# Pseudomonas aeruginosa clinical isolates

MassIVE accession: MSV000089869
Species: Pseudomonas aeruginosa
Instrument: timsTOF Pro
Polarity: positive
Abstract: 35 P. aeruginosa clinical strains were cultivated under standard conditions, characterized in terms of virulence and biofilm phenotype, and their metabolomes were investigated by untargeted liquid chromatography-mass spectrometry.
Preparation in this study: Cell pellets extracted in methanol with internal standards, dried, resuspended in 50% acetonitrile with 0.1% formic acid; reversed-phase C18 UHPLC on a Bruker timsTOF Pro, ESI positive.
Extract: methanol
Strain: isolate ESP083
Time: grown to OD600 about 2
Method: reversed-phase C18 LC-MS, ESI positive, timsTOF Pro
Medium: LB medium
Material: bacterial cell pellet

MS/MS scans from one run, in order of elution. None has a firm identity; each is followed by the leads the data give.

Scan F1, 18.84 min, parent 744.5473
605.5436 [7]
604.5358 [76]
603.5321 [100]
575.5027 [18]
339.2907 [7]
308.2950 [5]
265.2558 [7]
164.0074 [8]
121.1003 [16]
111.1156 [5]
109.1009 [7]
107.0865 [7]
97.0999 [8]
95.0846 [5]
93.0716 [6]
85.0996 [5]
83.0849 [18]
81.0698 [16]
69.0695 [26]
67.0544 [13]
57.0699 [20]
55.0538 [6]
Small ions: 109.1009 C8H13+, 83.0849 C6H11+, 81.0698 C6H9+, 69.0695 C5H9+, 67.0544 C5H7+, 57.0699 C4H9+, 55.0538 C4H7+.

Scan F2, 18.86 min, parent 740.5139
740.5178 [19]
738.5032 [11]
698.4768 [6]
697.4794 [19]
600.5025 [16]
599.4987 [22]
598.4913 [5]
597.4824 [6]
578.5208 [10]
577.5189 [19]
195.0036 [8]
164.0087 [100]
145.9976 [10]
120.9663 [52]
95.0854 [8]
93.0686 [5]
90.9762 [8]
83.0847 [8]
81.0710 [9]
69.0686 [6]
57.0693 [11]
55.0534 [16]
Small ions: 95.0854 C7H11+, 57.0693 C4H9+.

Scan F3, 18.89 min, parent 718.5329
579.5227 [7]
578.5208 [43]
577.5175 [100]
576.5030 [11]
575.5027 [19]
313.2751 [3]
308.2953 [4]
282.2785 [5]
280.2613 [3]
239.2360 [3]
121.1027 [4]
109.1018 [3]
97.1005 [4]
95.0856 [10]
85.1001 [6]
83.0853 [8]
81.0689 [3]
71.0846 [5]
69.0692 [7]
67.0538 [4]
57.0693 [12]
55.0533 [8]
Small ions: 95.0856 C7H11+, 83.0853 C6H11+, 57.0693 C4H9+.

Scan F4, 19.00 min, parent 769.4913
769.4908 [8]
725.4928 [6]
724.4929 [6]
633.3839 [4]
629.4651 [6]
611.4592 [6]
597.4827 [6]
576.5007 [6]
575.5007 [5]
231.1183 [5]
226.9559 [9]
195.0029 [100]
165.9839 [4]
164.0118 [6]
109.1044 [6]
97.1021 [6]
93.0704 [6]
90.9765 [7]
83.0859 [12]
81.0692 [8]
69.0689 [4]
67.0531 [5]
Small ions: 93.0704 C7H9+, 83.0859 C6H11+.

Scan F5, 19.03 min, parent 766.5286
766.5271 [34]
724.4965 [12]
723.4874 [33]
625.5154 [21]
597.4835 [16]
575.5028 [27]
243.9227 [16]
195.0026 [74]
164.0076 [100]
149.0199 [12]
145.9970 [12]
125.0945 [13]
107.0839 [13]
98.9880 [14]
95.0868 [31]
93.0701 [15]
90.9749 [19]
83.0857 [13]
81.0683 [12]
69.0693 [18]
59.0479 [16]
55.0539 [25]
Small ions: 93.0701 C7H9+, 83.0857 C6H11+, 55.0539 C4H7+.

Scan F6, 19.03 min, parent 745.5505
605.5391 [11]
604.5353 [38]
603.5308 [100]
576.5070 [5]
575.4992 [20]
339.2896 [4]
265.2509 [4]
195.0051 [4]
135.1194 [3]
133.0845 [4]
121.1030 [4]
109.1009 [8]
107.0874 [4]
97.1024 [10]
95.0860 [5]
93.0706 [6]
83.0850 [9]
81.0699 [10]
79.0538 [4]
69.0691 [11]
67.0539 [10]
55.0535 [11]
Small ions: 109.1009 C8H13+, 95.0860 C7H11+, 83.0850 C6H11+, 81.0699 C6H9+, 67.0539 C5H7+.

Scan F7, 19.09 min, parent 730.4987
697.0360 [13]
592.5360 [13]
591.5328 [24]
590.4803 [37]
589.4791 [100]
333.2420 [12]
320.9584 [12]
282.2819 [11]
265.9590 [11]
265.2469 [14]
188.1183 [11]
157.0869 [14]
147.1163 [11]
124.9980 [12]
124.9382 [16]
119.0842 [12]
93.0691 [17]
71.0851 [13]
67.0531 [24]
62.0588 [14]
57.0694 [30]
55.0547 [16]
A weak lead: PE 32:0;O, C37H74NO9P, [M+Na]+.
Fragment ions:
55.0547 C4H7+
57.0694 C4H9+
71.0851 C5H11+
93.0691 C7H9+
147.1163 C11H15+
157.0869 C8H13O3+
333.2420 C21H33O3+
589.4791 C35H66NaO5+
591.5328 C36H72NaO4+

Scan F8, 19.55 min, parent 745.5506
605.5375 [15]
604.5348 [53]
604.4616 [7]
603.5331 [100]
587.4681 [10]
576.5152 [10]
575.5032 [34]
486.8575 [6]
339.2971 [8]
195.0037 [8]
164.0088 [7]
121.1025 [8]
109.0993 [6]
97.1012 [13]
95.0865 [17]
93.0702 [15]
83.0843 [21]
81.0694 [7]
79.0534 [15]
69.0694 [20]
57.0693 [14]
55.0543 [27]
Small ions: 97.1012 C7H13+, 93.0702 C7H9+, 81.0694 C6H9+, 69.0694 C5H9+, 57.0693 C4H9+, 55.0543 C4H7+.
